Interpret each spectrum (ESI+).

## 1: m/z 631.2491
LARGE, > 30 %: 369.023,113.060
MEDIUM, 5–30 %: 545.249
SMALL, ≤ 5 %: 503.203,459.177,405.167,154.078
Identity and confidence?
Fragments with one fitting formula: 113.060 C6H9O2+. Tentative formulas, best first: C34H40NaO10+ (score 0.39, explains 100%); C31H39N2O12+ (score 0.14, explains 93%). It comes off at 6.4 min.

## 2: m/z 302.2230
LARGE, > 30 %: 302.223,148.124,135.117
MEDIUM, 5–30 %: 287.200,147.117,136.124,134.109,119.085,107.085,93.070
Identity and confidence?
Fragments with one fitting formula: 147.117 C11H15+, 135.117 C10H15+, 119.085 C9H11+, 107.085 C8H11+, 93.070 C7H9+. Tentative formulas, best first: C16H33NO2P+ (score 0.28, explains 98%); C18H28N3O+ (score 0.10, explains 84%). It comes off at 7.0 min.

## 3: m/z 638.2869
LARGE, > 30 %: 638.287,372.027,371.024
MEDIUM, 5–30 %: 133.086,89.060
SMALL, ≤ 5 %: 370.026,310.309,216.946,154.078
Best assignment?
Fragments with one fitting formula: 133.086 C6H13O3+, 89.060 C4H9O2+. It comes off at 7.2 min.

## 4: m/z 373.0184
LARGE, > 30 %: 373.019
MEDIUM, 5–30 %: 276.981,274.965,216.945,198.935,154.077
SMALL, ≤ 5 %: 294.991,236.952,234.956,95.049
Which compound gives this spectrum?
Likely inorganic or metal-containing ion. Estimated probability 0.80. It comes off at 7.5 min.

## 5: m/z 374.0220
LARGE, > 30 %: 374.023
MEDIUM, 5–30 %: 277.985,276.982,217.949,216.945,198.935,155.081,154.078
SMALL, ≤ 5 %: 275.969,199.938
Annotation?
Likely inorganic or metal-containing ion. Estimated probability 0.80. It comes off at 9.7 min.

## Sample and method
Organism: Homo sapiens
Mass spectrometer: Q Exactive
Preparation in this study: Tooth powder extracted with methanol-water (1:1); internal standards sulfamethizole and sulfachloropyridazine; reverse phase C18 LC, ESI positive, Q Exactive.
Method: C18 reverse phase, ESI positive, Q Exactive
Material: tooth powder
Extract: methanol-water (1:1)
Clinical group: no disease reported
Study: phase2 1000 teeth
